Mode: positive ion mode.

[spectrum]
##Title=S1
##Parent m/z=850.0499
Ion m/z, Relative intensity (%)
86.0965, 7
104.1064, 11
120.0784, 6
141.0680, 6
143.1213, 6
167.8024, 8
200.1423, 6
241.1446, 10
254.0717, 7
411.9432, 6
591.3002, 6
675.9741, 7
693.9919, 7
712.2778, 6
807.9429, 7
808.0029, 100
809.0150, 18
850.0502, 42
Mass differences fit C3H6 to 808.0029. Low-mass fragments fit 104.1064 C5H14NO+, 86.0965 C5H12N+. It comes off at 3.9 min.

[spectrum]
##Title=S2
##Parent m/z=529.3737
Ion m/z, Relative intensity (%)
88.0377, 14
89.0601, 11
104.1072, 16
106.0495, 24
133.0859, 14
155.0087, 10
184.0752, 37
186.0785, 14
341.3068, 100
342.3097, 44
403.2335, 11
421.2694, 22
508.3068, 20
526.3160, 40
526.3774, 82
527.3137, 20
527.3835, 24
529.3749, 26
Low-mass fragments fit 106.0495 C3H8NO3+, 104.1072 C5H14NO+, 89.0601 C4H9O2+. It comes off at 5.1 min.

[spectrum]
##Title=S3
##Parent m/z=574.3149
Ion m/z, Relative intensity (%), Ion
98.9832, 10, 
106.0502, 16, C3H8NO3+
117.0703, 9, C9H9+
133.0943, 10, 
135.1176, 11, C10H15+
155.0109, 14, C3H8O5P+
173.0224, 18, 
184.0765, 12, C12H10NO+
205.1969, 11, 
297.2599, 13, 
299.1649, 15, C19H23O3+
317.1698, 15, 
389.3061, 100, C25H41O3+
390.3168, 25, 
402.3064, 14, 
556.2994, 21, 
572.3527, 10, 
574.3138, 62, precursor
Probably LPS 22:4, C28H48NO9P, as [M+H]+. It comes off at 4.4 min.

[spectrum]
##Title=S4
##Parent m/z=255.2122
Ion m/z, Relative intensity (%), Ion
131.0852, 23, C10H11+
143.0845, 12, 
149.0047, 8, 
166.1021, 6, 
167.0218, 8, 
168.0509, 7, 
173.0909, 6, 
173.1333, 100, C13H17+ (C6H10 lost)
174.1152, 10, 
174.1395, 19, 
185.1347, 14, 
185.1642, 7, 
186.1438, 8, 
220.1125, 7, 
229.9399, 6, 
239.1425, 6, 
242.9809, 7, 
255.2097, 13, precursor
Best ion formula, uncertain: C19H27+. This scan alone may not settle the call. It comes off at 5.1 min.
Ranked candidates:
C=C1CCCC2(C)c3ccc(C(C)C)cc3CCC12 as [M+H]+: 0.22
18-Norabieta-8,11,13-trien-4-ol, CC(C)c1ccc2c(c1)CCC1C(C)(O)CCCC21C as [M+H-H2O]+: 0.18
C=C1CCC(C)C2c3ccc(C(C)C)cc3CCC12 as [M+H]+: 0.04
CC1=CCC2(C)c3ccc(C(C)C)cc3CCC2C1 as [M+H]+: 0.03
not listed: 0.53

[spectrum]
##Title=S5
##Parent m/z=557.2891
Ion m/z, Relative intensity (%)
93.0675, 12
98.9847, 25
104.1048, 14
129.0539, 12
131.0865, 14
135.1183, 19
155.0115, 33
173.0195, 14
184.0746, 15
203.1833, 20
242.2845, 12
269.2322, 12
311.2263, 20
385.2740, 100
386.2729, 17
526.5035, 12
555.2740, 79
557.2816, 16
Low-mass fragments fit 131.0865 C10H11+. It comes off at 4.2 min.

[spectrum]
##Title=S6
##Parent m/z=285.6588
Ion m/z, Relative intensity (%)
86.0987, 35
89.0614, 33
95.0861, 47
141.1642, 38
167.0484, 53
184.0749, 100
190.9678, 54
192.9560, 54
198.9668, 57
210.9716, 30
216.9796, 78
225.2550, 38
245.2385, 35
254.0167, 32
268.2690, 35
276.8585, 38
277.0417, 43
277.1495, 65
No confident match or formula. It comes off at 4.1 min.

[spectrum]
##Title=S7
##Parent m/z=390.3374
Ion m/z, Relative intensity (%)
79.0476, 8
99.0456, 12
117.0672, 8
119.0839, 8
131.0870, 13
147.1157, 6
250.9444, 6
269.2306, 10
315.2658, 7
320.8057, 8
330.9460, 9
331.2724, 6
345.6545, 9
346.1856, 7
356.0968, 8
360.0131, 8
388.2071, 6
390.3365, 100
Best ion formula, uncertain: C25H44NO2+. This scan alone may not settle the call. It comes off at 4.6 min.

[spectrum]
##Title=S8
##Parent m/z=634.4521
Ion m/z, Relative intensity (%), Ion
89.0603, 17, C4H9O2+
121.0655, 4, C8H9O+
127.1466, 3, 
131.0689, 3, 
133.0860, 15, C6H13O3+
156.0766, 3, 
163.1110, 4, 
177.1103, 11, 
247.2079, 13, 
248.2124, 3, 
291.2325, 14, C19H31O2+
292.2363, 3, 
335.2556, 3, 
542.2776, 2, 
553.3013, 7, 
617.4293, 12, C33H61O10+ (NH3 lost)
618.4304, 7, 
634.4535, 100, precursor
[M+NH4]+ of C33H60O10; best candidate, uncertain: Nonoxynol-9, CCCCCCCCCc1ccc(OCCOCCOCCOCCOCCOCCOCCOCCOCCO)cc1. This scan alone may not settle the call. It comes off at 5.0 min.
Ranked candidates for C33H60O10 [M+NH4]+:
Nonoxynol-9, CCCCCCCCCc1ccc(OCCOCCOCCOCCOCCOCCOCCOCCOCCO)cc1: 0.52
not listed: 0.48

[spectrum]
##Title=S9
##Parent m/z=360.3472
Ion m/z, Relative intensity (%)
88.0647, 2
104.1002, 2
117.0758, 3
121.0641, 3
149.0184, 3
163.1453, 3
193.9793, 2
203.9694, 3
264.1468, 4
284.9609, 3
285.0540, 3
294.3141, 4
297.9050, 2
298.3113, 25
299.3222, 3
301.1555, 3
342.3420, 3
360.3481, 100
Best ion formula, uncertain: C21H46NO3+. This scan alone may not settle the call. It comes off at 3.8 min.

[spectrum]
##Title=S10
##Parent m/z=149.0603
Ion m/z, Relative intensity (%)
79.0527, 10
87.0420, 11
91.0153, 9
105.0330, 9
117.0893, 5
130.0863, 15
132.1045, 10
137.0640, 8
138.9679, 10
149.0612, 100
Likely formula C9H8O2 ([M+H]+, ion C9H9O2+). It comes off at 3.6 min.

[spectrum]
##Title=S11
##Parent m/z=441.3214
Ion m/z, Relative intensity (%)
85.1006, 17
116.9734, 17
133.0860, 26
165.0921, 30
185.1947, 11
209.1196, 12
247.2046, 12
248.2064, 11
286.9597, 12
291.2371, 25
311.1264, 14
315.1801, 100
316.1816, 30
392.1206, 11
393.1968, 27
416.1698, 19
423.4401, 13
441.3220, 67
Best ion formula, uncertain: C25H45O6+. It comes off at 5.1 min.

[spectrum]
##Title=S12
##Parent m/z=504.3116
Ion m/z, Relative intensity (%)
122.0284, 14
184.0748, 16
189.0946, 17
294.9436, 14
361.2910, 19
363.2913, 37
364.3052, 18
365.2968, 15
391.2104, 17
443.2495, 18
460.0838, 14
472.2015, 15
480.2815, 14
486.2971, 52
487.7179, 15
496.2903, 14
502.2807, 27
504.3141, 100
Mass differences fit C2H8NO4P to 363.2913. It comes off at 4.1 min.

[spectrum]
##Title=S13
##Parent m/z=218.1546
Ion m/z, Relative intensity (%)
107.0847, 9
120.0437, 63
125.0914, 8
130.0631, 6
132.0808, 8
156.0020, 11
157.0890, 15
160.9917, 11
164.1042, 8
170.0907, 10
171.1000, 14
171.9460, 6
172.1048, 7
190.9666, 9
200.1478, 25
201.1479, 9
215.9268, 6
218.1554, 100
Likely formula C14H19NO ([M+H]+, ion C14H20NO+). It comes off at 3.5 min.

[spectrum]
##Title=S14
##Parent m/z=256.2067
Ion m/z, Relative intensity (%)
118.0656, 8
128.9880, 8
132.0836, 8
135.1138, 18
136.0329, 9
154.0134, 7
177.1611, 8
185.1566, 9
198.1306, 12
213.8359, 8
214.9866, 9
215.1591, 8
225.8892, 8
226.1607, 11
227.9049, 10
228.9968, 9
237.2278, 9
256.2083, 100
Low-mass fragments fit 118.0656 C8H8N+. It comes off at 4.5 min.

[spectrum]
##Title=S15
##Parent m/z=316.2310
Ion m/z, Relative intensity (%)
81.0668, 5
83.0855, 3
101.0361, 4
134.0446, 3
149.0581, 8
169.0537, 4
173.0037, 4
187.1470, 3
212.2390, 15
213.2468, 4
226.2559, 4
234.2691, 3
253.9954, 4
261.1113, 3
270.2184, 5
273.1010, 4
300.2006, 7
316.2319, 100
Low-mass fragments fit 83.0855 C6H11+. It comes off at 4.3 min.

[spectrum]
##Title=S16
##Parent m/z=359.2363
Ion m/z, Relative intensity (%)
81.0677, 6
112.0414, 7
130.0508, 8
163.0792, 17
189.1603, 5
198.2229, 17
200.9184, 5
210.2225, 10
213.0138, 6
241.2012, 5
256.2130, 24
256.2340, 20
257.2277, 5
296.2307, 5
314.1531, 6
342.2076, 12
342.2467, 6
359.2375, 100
Low-mass fragments fit 130.0508 C5H8NO3+. It comes off at 4.5 min.

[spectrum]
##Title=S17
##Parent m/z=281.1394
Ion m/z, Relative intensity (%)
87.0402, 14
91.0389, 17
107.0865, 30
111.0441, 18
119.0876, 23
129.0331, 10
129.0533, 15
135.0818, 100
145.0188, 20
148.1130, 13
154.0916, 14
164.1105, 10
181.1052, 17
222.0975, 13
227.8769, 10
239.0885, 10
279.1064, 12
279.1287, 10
Best ion formula, uncertain: C15H21O5+. It comes off at 3.4 min.

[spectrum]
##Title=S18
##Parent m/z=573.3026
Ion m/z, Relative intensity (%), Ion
98.9864, 6, 
104.1053, 8, 
123.1167, 5, C9H15+
124.9983, 6, 
147.1169, 5, C11H15+
155.0106, 11, C3H8O5P+
173.0221, 6, C3H10O6P+
184.0752, 20, 
228.9807, 7, 
313.2750, 100, C19H37O3+
314.2775, 22, 
335.0660, 7, 
385.2794, 8, 
387.2932, 9, 
388.2992, 5, 
555.2966, 24, C25H48O11P+ (H2O lost)
570.3599, 28, 
571.3642, 8, 
A weak lead: LPI 16:0, C25H49O12P, [M+H]+. This scan alone may not settle the call. It comes off at 4.0 min.

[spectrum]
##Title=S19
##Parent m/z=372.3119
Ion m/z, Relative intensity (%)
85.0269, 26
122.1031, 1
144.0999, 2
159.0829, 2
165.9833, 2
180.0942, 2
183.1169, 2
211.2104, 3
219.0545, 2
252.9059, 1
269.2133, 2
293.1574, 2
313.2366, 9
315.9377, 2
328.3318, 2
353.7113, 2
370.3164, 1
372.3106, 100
The ion is C21H42NO4+. It comes off at 3.6 min.

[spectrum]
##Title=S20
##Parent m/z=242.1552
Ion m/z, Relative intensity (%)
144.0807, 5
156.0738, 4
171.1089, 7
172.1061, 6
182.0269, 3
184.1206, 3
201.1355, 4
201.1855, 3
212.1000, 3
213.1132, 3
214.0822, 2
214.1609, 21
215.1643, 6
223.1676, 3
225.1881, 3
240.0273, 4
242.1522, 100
Mass differences fit CO to 214.1609. Low-mass fragments fit 144.0807 C10H10N+. It comes off at 4.1 min.

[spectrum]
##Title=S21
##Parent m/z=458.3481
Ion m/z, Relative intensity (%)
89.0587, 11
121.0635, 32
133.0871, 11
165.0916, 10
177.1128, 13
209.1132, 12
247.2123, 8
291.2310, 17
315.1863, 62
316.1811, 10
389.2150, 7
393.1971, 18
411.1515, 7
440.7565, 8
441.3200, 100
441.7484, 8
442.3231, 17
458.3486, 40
The ion is C25H48NO6+. This scan alone may not settle the call. It comes off at 5.1 min.

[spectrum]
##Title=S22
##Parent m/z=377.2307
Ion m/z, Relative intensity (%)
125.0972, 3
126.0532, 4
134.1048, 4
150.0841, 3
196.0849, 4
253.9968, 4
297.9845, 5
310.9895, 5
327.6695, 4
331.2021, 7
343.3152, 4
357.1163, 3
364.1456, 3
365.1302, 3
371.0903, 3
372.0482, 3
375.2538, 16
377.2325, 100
No confident match or formula. It comes off at 4.9 min.

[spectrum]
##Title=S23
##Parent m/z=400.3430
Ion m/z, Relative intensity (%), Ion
85.0286, 25, C4H5O2+
95.0887, 1, 
144.1037, 1, 
199.0756, 1, 
299.1660, 1, 
341.2694, 4, C20H37O4+ (C3H9N lost)
342.2736, 3, 
398.2431, 1, 
400.3434, 100, precursor
The ion is C23H46NO4+. This scan alone may not settle the call. It comes off at 4.5 min.

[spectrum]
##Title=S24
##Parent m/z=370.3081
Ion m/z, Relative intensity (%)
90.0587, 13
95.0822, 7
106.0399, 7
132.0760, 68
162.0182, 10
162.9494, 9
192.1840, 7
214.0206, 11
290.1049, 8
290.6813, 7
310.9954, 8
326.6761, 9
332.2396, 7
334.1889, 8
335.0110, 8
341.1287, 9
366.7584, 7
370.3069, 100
Low-mass fragments fit 106.0399 C5H4N3+. It comes off at 4.3 min.

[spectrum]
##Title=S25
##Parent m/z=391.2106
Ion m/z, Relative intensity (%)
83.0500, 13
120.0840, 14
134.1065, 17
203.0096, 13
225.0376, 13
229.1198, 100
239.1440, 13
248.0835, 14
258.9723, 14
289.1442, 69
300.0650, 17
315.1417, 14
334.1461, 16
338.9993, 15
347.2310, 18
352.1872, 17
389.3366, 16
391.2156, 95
Low-mass fragments fit 83.0500 C5H7O+. It comes off at 3.5 min.

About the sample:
Sample origin: Mus musculus
Instrument: Bruker impact HD (Q-TOF)
Preparation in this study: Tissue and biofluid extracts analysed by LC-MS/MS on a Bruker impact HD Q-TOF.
Time: embryonic day 17.5
Treatment: saline (vehicle control)
Material: maternal brain
Data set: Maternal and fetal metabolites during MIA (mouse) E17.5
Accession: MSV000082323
